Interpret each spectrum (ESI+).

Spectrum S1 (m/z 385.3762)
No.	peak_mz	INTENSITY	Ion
1	55.0529	3	C4H7+
2	71.0822	2
3	226.8465	2
4	324.3277	38	C21H42NO+
5	325.3268	6
6	326.3306	2
7	385.3793	100	C23H49N2O2+ (precursor)
What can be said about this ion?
Ion C23H49N2O2+, likely [M+H]+ of C23H48N2O2; structure open. Retention 183 s.
Possible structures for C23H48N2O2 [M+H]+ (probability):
N,N-dimethyl-3-(octadecanoylamino)propan-1-amine oxide, CCCCCCCCCCCCCCCCCC(=O)NCCC[N+](C)(C)[O-], p=0.49
something else, p=0.51

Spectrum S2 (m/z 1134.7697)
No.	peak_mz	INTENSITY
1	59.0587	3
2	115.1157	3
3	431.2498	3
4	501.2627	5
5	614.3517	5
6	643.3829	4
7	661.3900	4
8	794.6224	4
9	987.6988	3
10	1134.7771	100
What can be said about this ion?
Fragments with one fitting formula: 59.0587 C2H7N2+. Retention 202 s.

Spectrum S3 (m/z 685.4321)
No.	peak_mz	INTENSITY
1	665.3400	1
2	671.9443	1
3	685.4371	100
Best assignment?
Ion formula C42H63NaO4P+; adduct and structure open. Another ion of the same compound would help confirm this. Retention 227 s.

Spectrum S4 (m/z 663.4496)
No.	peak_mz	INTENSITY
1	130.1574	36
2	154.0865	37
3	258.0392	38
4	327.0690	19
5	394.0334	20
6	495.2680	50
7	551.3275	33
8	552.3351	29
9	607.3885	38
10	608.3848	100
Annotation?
Ion formula C42H64O4P+; adduct and structure open. Retention 240 s.

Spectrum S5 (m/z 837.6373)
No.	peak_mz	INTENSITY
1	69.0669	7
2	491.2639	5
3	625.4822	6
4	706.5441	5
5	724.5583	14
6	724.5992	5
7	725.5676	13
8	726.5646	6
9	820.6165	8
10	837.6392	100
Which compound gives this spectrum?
Losses from the precursor: NH3 to 820.6165. Retention 217 s.

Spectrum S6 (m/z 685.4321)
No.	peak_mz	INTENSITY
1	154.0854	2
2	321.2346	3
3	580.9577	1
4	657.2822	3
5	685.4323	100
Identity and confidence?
Ion formula C42H63NaO4P+; adduct and structure open. Another ion of the same compound would help confirm this. Retention 229 s.

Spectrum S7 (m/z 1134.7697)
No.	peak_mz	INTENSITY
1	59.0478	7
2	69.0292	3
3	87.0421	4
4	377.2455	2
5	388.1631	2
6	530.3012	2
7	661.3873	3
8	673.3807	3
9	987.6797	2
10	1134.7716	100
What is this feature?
Fragments with one fitting formula: 59.0478 C3H7O+. Retention 206 s.

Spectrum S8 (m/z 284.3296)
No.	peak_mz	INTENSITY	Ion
1	57.0700	11	C4H9+
2	58.0635	5	C3H8N+
3	60.0791	6	C3H10N+
4	71.0840	5	C5H11+
5	107.0894	2
6	171.1516	3
7	284.3304	100	C19H42N+ (precursor)
What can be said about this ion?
Likely cetrimonium, CCCCCCCCCCCCCCCC[N+](C)(C)C or a close isomer (C19H42N, [M]+). Retention 180 s.
Possible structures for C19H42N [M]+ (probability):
cetrimonium, CCCCCCCCCCCCCCCC[N+](C)(C)C, p=0.74
something else, p=0.26

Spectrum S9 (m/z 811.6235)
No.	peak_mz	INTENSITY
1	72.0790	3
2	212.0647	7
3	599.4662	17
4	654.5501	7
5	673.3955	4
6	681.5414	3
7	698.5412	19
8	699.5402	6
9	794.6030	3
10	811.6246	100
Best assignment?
Losses from the precursor: NH3 to 794.6030. Fragments with one fitting formula: 72.0790 C4H10N+. Retention 217 s.

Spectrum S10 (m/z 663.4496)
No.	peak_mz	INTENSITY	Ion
1	439.1957	7
2	439.2615	6
3	495.2631	21	C30H40O4P+
4	496.2666	8
5	551.3337	22
6	551.5620	5
7	552.3289	19
8	607.3911	100	C38H56O4P+
9	608.3884	16
10	663.4505	47	C42H64O4P+ (precursor)
Annotation?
[M+H]+ of C42H63O4P, probably Tris(2,4-di-tert-butylphenyl)phosphate, CC(C)(C)c1ccc(OP(=O)(Oc2ccc(C(C)(C)C)cc2C(C)(C)C)Oc2ccc(C(C)(C)C)cc2C(C)(C)C)c(C(C)(C)C)c1. Retention 229 s.
Possible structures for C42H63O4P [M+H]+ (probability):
Tris(2,4-di-tert-butylphenyl)phosphate, CC(C)(C)c1ccc(OP(=O)(Oc2ccc(C(C)(C)C)cc2C(C)(C)C)Oc2ccc(C(C)(C)C)cc2C(C)(C)C)c(C(C)(C)C)c1, p=0.78
something else, p=0.22

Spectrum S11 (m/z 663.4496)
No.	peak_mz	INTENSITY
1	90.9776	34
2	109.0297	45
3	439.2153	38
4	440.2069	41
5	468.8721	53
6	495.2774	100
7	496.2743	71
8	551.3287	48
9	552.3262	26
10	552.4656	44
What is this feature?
Ion formula C42H64O4P+; adduct and structure open. A better scan would help confirm this. Some main peaks are unassigned, so the spectrum may be mixed. Retention 240 s.

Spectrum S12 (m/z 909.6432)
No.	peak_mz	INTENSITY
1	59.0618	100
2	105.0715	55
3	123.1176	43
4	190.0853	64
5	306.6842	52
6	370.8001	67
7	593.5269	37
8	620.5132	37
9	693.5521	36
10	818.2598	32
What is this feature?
Fragments with one fitting formula: 123.1176 C9H15+, 59.0618 C2H7N2+. Retention 180 s.

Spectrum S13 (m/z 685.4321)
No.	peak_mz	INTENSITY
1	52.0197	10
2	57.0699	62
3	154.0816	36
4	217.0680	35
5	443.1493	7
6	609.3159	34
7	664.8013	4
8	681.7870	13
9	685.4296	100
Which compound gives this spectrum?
Ion formula C42H63NaO4P+; adduct and structure open. Another ion of the same compound would help confirm this. Retention 240 s.

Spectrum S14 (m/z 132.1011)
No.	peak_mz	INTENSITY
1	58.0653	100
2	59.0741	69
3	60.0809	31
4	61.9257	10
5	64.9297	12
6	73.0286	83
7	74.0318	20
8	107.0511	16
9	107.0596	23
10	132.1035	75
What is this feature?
Losses from the precursor: C3H9N to 73.0286. Fragments with one fitting formula: 73.0286 C3H5O2+, 60.0809 C3H10N+, 58.0653 C3H8N+. Formula candidates: C6H14NO2+ 0.44. Retention 243 s.

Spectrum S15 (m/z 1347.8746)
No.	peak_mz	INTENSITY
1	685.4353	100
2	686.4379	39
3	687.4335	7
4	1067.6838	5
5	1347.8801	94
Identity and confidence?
Ion formula C84H126NaO8P2+; adduct and structure open. Another ion of the same compound would help confirm this. Some main peaks are unassigned, so the spectrum may be mixed. Retention 227 s.

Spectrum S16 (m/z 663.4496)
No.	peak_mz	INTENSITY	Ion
1	312.3215	1
2	495.2673	5	C30H40O4P+
3	551.3148	7
4	551.3502	4
5	552.3248	1
6	607.3911	21	C38H56O4P+
7	608.3881	6
8	609.3929	3
9	663.4526	100	C42H64O4P+ (precursor)
Which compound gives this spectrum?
Ion C42H64O4P+, likely [M+H]+ of C42H63O4P; structure open. A better scan would help confirm this. Retention 229 s.
Possible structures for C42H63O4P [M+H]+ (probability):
Tris(2,4-di-tert-butylphenyl)phosphate, CC(C)(C)c1ccc(OP(=O)(Oc2ccc(C(C)(C)C)cc2C(C)(C)C)Oc2ccc(C(C)(C)C)cc2C(C)(C)C)c(C(C)(C)C)c1, p=0.13
something else, p=0.87

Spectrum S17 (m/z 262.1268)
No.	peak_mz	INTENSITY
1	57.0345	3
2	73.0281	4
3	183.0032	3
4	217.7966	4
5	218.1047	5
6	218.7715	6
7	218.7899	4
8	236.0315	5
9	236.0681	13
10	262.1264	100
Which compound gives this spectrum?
Tentative composition C11H20NO6+. A better scan would help confirm this. Retention 242 s.

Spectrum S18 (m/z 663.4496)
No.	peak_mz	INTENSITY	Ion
1	495.2627	3	C30H40O4P+
2	496.2590	2
3	551.3224	6	C34H48O4P+
4	551.3463	5
5	552.3335	5
6	607.3848	18	C38H56O4P+
7	608.3868	12
8	608.4126	7
9	609.3933	2
10	663.4545	100	C42H64O4P+ (precursor)
What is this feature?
Ion C42H64O4P+, likely [M+H]+ of C42H63O4P; structure open. A better scan would help confirm this. Retention 227 s.
Possible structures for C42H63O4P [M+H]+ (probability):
Tris(2,4-di-tert-butylphenyl)phosphate, CC(C)(C)c1ccc(OP(=O)(Oc2ccc(C(C)(C)C)cc2C(C)(C)C)Oc2ccc(C(C)(C)C)cc2C(C)(C)C)c(C(C)(C)C)c1, p=0.20
CC(C)(C)c1cc(OP(=O)(Oc2ccc(C(C)(C)C)cc2C(C)(C)C)Oc2ccc(C(C)(C)C)cc2C(C)(C)C)cc(C(C)(C)C)c1, p=0.04
tris(2,6-ditert-butylphenyl) phosphate, CC(C)(C)c1cccc(C(C)(C)C)c1OP(=O)(Oc1c(C(C)(C)C)cccc1C(C)(C)C)Oc1c(C(C)(C)C)cccc1C(C)(C)C, p=0.04
tris(2,5-ditert-butylphenyl) phosphate, CC(C)(C)c1ccc(C(C)(C)C)c(OP(=O)(Oc2cc(C(C)(C)C)ccc2C(C)(C)C)Oc2cc(C(C)(C)C)ccc2C(C)(C)C)c1, p=0.04
something else, p=0.68

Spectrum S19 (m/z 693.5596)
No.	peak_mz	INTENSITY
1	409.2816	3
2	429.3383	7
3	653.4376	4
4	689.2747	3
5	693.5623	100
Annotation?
Tentative composition C40H78NaO7+. A better scan would help confirm this. Retention 213 s.

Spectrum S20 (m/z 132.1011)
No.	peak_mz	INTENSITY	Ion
1	58.0659	19	C3H8N+
2	59.0733	32
3	60.0810	62	C3H10N+
4	73.0292	100	C3H5O2+
5	74.0356	9
6	104.1056	6	C5H14NO+
7	132.1026	53	C6H14NO2+ (precursor)
What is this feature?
Ion C6H14NO2+, likely [M+H]+ of C6H13NO2; structure open. Retention 241 s.

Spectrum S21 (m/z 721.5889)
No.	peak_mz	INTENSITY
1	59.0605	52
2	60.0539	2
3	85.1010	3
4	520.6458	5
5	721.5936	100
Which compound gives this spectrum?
Fragments with one fitting formula: 85.1010 C6H13+, 59.0605 C2H7N2+. Retention 224 s.

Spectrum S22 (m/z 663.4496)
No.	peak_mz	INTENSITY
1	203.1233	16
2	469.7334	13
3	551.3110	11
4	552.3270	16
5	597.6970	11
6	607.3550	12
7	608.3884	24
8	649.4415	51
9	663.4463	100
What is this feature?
Ion formula C42H64O4P+; adduct and structure open. A better scan would help confirm this. Retention 240 s.

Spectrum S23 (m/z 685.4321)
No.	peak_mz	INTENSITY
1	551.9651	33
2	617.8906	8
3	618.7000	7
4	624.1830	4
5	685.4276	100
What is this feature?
Ion formula C42H63NaO4P+; adduct and structure open. Another ion of the same compound would help confirm this. Retention 240 s.

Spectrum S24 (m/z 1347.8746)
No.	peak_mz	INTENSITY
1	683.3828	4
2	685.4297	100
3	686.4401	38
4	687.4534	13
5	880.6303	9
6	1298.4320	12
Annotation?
Ion formula C84H126NaO8P2+; adduct and structure open. Another ion of the same compound would help confirm this. Some main peaks are unassigned, so the spectrum may be mixed. Retention 229 s.

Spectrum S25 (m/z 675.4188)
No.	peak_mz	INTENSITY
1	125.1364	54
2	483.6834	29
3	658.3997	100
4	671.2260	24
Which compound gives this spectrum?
Tentative composition C40H60NaO7+. A better scan would help confirm this. Retention 197 s.

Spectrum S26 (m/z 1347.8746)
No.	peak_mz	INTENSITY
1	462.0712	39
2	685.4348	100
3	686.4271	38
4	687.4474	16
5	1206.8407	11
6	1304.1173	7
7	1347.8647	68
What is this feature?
Ion formula C84H126NaO8P2+; adduct and structure open. Another ion of the same compound would help confirm this. Some main peaks are unassigned, so the spectrum may be mixed. Retention 229 s.

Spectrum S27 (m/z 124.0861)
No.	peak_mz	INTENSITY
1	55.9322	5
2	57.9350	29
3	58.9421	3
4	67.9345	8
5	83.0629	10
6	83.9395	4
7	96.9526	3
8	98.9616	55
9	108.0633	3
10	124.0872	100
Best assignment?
Ion C6H10N3+, likely [M+H]+ of C6H9N3; structure open. Retention 242 s.

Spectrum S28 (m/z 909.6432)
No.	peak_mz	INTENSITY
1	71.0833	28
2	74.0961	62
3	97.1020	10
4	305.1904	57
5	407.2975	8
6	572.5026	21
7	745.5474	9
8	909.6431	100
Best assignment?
Fragments with one fitting formula: 97.1020 C7H13+, 74.0961 C4H12N+. Retention 180 s.

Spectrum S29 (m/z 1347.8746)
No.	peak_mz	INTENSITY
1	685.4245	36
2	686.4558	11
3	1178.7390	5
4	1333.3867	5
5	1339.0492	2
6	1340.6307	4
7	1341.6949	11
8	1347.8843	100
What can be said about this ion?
Ion formula C84H126NaO8P2+; adduct and structure open. Another ion of the same compound would help confirm this. Retention 229 s.

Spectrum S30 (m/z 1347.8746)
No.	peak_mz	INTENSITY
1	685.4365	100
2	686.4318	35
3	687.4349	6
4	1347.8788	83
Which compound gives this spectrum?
Ion formula C84H126NaO8P2+; adduct and structure open. Another ion of the same compound would help confirm this. Some main peaks are unassigned, so the spectrum may be mixed. Retention 226 s.

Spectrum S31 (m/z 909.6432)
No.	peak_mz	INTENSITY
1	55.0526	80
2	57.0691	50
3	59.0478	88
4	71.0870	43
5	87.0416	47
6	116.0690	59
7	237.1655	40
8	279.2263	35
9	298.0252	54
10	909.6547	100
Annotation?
Fragments with one fitting formula: 116.0690 C5H10NO2+, 59.0478 C3H7O+, 57.0691 C4H9+, 55.0526 C4H7+. Retention 180 s.

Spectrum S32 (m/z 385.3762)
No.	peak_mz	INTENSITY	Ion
1	57.0702	75	C4H9+
2	58.0654	24	C3H8N+
3	71.0852	84	C5H11+
4	85.1001	19	C6H13+
5	95.0847	10	C7H11+
6	97.1015	9	C7H13+
7	110.1032	10
8	111.1142	10
9	324.3242	100	C21H42NO+
10	325.3282	30
Best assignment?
Tentative composition C23H49N2O2+. A better scan would help confirm this. Retention 180 s.
Possible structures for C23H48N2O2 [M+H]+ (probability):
N,N-dimethyl-3-(octadecanoylamino)propan-1-amine oxide, CCCCCCCCCCCCCCCCCC(=O)NCCC[N+](C)(C)[O-], p=0.31
something else, p=0.69

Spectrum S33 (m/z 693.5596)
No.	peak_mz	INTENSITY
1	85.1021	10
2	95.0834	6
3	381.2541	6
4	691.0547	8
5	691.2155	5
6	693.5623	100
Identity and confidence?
Tentative composition C40H78NaO7+. A better scan would help confirm this. Retention 213 s.

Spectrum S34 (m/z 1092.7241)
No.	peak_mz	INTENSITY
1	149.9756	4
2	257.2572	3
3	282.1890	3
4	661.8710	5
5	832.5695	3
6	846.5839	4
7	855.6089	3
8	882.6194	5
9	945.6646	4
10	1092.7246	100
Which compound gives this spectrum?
Not annotated. Retention 190 s.

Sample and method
Species: Antarctic bacteria
Instrument: Agilent QTOF
Medium: ISP4
Treatment: sodium nitroprusside (SNP)
Data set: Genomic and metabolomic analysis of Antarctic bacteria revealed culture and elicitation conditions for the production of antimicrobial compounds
